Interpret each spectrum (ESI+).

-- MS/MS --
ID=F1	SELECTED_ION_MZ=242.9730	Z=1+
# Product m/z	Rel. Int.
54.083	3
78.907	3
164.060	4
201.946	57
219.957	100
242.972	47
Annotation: Likely inorganic or metal-containing ion. Retention 2.9 min.

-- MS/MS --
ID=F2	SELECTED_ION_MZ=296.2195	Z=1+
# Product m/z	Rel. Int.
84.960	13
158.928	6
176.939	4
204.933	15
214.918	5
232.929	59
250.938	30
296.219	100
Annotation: Likely inorganic or metal-containing ion. Retention 5.3 min.

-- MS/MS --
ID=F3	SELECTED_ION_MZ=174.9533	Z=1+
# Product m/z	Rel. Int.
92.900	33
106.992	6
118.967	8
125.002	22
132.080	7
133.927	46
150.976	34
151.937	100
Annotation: Likely inorganic or metal-containing ion. Retention 3.3 min.

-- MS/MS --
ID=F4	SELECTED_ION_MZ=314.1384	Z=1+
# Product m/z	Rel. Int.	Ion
212.107	2
268.097	100	C16H14NO3+
269.100	11
286.107	14	C16H16NO4+
287.110	1
Annotation: [M+H]+ of C18H19NO4, probably Coumarin 314, CCOC(=O)c1cc2cc3c4c(c2oc1=O)CCCN4CCC3. Likely class: Coumarins and derivatives. Retention 5.3 min.
Ranked candidates for C18H19NO4 [M+H]+: Coumarin 314, CCOC(=O)c1cc2cc3c4c(c2oc1=O)CCCN4CCC3: 0.89; not listed: 0.11

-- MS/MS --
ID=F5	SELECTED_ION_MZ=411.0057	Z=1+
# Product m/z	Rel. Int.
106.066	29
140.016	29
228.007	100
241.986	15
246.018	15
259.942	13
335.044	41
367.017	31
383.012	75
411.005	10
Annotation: Tentative formulas, best first: C14H11N4O7S2+ (84% of fragment height). Precursor loses CO to 383.012. Retention 3.7 min.

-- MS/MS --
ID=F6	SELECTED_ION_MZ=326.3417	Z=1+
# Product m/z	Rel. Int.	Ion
56.989	4
57.070	8	C4H9+
74.060	12	C3H8NO+
243.748	5
326.342	100	C21H44NO+ (precursor)
Annotation: Best ion formula, uncertain: C21H44NO+. Retention 9.4 min.

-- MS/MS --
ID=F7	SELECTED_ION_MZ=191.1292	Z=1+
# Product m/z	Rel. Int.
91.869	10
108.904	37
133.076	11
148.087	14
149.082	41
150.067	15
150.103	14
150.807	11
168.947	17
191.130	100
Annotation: Ion formula C10H15N4+; adduct and structure open. This scan alone may not settle the call. Retention 8.7 min.

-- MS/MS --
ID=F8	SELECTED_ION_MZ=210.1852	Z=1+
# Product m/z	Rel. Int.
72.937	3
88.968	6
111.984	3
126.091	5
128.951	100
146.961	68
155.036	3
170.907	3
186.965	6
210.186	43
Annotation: Likely inorganic or metal-containing ion. Retention 4.5 min.

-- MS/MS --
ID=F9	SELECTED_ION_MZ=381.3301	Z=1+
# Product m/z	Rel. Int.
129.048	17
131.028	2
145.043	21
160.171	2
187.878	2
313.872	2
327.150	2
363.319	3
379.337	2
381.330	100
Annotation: Precursor loses H2O to 363.319. Retention 7.4 min.

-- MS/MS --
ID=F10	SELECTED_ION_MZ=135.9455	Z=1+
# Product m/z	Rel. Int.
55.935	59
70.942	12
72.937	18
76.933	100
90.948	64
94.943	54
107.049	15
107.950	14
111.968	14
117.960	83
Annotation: Likely inorganic or metal-containing ion. Retention 1.8 min.

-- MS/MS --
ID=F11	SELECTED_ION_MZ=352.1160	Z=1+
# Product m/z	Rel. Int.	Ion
306.075	1
312.122	1
334.105	14	C18H17NNaO4+
335.108	2
352.116	100	C18H19NNaO5+ (precursor)
Annotation: Ion C18H19NNaO5+, likely [M+Na]+ of C18H19NO5; structure open. Retention 4.3 min.

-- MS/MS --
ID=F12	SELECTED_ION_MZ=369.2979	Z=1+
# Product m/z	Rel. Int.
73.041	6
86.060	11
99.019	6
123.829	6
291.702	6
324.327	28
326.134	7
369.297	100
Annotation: Not annotated. Retention 8.0 min.

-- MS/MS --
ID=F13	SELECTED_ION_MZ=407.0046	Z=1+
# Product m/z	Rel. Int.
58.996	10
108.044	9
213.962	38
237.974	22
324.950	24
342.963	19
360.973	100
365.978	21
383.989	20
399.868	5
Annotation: Likely inorganic or metal-containing ion. Retention 2.5 min.

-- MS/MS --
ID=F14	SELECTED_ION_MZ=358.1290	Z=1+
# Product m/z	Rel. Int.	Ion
81.899	3
112.948	3
243.972	4
266.081	43	C16H12NO3+
270.767	4
284.092	26	C16H14NO4+
312.086	77	C17H14NO5+
313.090	6
330.097	100	C17H16NO6+
331.101	14
Annotation: Ion C19H20NO6+, likely [M+H]+ of C19H19NO6; structure open. Retention 4.3 min.
Ranked candidates for C19H19NO6 [M+H]+: CCOC(=O)c1cn2c(cc1=O)-c1cc3c(cc1CC2)OCC(O)CO3: 0.10; not listed: 0.90

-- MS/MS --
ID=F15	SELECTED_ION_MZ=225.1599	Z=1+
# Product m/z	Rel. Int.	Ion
56.075	7
69.045	99	C3H5N2+
84.959	10
160.917	9
225.161	100	C12H21N2O2+ (precursor)
Annotation: Ion C12H21N2O2+, likely [M+H]+ of C12H20N2O2; structure open. Retention 3.3 min.
Ranked candidates for C12H20N2O2 [M+H]+: isamoxole, CCCCN(C(=O)C(C)C)c1nc(C)co1: 0.28; not listed: 0.72

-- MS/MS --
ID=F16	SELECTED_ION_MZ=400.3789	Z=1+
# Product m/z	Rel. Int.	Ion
54.978	4
87.894	4
95.085	6	C7H11+
118.156	6
311.295	100	C20H39O2+
312.297	7
400.379	26	C24H50NO3+ (precursor)
Annotation: [M]+ of C24H50NO3; a weak lead is 2-hydroxyethyl-dimethyl-(2-octadecanoyloxyethyl)azanium, CCCCCCCCCCCCCCCCCC(=O)OCC[N+](C)(C)CCO or something close to it. Retention 7.3 min.
Ranked candidates for C24H50NO3 [M]+: 2-hydroxyethyl-dimethyl-(2-octadecanoyloxyethyl)azanium, CCCCCCCCCCCCCCCCCC(=O)OCC[N+](C)(C)CCO: 0.35; not listed: 0.65

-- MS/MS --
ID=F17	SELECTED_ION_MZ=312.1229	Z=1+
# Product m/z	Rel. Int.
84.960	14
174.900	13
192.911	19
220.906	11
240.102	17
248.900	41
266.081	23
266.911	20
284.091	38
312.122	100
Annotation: Ion formula C18H18NO4+; adduct and structure open. Retention 4.3 min.

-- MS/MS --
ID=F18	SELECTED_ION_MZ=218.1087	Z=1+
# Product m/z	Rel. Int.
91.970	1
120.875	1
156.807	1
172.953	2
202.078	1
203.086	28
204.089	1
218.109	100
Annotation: Tentative formulas, best first: C12H13FN3+ (56% of fragment height). Retention 4.4 min.

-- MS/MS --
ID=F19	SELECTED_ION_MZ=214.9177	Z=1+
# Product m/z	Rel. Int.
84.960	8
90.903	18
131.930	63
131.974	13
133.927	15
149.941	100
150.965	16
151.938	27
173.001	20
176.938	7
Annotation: Likely inorganic or metal-containing ion. Retention 4.0 min.

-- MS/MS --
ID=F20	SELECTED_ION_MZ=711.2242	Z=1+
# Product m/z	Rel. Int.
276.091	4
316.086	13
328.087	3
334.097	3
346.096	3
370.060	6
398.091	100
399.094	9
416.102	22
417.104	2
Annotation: Tentative formulas, best first: C31H39N2O17+ (100% of fragment height). Retention 5.4 min.

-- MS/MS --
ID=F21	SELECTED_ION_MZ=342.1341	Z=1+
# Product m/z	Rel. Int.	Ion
80.106	7
106.899	7
158.004	7
238.086	16	C15H12NO2+
247.159	7
282.076	32	C16H12NO4+
294.926	9
296.092	9	C17H14NO4+
310.107	100	C18H16NO4+
342.131	9	C19H20NO5+ (precursor)
Annotation: Best ion formula, uncertain: C19H20NO5+. Retention 3.2 min.

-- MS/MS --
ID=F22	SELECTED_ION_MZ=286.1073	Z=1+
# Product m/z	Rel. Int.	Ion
84.960	2
224.898	1
240.908	2
268.097	100	C16H14NO3+
269.100	11
286.107	35	C16H16NO4+ (precursor)
Annotation: [M+H]+ of C16H15NO4, probably Coumarin 343, O=C(O)c1cc2cc3c4c(c2oc1=O)CCCN4CCC3. Retention 4.9 min.
Ranked candidates for C16H15NO4 [M+H]+: Coumarin 343, O=C(O)c1cc2cc3c4c(c2oc1=O)CCCN4CCC3: 0.76; not listed: 0.24

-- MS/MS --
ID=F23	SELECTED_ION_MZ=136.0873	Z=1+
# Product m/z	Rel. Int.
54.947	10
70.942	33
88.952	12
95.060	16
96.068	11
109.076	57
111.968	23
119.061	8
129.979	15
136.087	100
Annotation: Ion formula C7H10N3+; adduct and structure open. This scan alone may not settle the call. Retention 8.5 min.

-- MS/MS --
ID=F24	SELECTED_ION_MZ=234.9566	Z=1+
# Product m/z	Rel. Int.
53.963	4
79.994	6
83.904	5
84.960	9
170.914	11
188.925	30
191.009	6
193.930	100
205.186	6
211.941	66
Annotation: Likely inorganic or metal-containing ion. Retention 2.4 min.

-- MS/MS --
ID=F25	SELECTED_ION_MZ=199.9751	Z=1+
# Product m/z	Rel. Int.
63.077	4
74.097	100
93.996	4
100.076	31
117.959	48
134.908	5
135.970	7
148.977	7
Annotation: Likely inorganic or metal-containing ion. Retention 9.1 min.

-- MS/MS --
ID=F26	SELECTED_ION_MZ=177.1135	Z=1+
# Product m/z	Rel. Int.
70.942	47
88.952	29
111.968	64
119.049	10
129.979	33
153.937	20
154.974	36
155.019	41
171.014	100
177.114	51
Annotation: Ion formula C9H13N4+; adduct and structure open. This ion alone may not settle the call. Some main peaks are unassigned, so the spectrum may be mixed. Retention 7.4 min.

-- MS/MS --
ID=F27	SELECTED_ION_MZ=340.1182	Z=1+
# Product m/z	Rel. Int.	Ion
60.090	2
182.060	4	C12H8NO+
210.055	10	C13H8NO2+
254.043	6
270.706	3
282.076	99	C16H12NO4+
283.078	10
312.086	5	C17H14NO5+
340.118	100	C19H18NO5+ (precursor)
Annotation: Best ion formula, uncertain: C19H18NO5+. Retention 3.0 min.

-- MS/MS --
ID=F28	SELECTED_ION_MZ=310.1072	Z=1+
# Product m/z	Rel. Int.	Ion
95.001	7	C4HNO2+•
208.230	7
238.086	27	C15H12NO2+
246.904	10
264.915	9
282.076	28	C16H12NO4+
310.107	100	C18H16NO4+ (precursor)
Annotation: Ion C18H16NO4+, likely [M+H]+ of C18H15NO4; structure open. Retention 4.6 min.
Ranked candidates for C18H15NO4 [M+H]+: ethyl 4-(1,3-dioxo-4H-isoquinolin-2-yl)benzoate, CCOC(=O)c1ccc(N2C(=O)Cc3ccccc3C2=O)cc1: 0.34; ethyl 2-(4-hydroxyphenyl)-4-oxoquinoline-1-carboxylate, CCOC(=O)n1c(-c2ccc(O)cc2)cc(=O)c2ccccc21: 0.07; not listed: 0.59

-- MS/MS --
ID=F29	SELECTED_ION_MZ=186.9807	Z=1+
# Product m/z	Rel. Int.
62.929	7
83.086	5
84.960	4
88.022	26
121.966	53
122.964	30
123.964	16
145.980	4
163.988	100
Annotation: Likely inorganic or metal-containing ion. Retention 6.6 min.

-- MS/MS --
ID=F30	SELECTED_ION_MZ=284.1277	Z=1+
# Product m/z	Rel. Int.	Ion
67.936	3
84.960	4
174.900	3
220.906	7
256.104	3
266.119	29	C17H16NO2+
266.142	4
284.128	100	C17H18NO3+ (precursor)
Annotation: Best ion formula, uncertain: C17H18NO3+. Retention 5.1 min.
Ranked candidates for C17H17NO3 [M+H]+: Coumarin 334, CC(=O)c1cc2cc3c4c(c2oc1=O)CCCN4CCC3: 0.42; not listed: 0.58

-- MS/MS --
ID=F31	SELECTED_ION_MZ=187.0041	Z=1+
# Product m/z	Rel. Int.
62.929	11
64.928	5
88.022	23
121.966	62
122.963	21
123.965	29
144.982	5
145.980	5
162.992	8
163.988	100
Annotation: Likely inorganic or metal-containing ion. Retention 7.7 min.

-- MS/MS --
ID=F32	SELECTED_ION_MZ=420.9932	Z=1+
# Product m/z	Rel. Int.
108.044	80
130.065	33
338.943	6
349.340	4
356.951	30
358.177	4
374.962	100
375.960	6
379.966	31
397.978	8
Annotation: Tentative formulas, best first: C14H14ClN2O7S2+ (80% of fragment height). Retention 2.9 min.

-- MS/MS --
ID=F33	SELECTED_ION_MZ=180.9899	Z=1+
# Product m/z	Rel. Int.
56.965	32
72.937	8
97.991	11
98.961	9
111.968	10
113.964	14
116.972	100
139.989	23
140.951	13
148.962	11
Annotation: Likely inorganic or metal-containing ion. Retention 2.5 min.

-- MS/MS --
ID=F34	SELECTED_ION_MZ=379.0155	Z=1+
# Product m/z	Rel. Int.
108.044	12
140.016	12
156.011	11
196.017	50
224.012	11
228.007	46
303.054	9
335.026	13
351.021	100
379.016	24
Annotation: Precursor loses CO to 351.021, CO2 to 335.026. Retention 2.4 min.

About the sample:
Acquired on: Q Exactive
Preparation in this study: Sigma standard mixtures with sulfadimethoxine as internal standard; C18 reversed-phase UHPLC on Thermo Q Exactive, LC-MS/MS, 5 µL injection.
Run type: standard
Material: six-compound sulfonamide standard mix (sulfamethizole, sulfachloropyridazine, sulfadimethoxine and others)
Method: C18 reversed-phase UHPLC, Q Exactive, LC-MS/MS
Data set: ONR - Primary - Standards
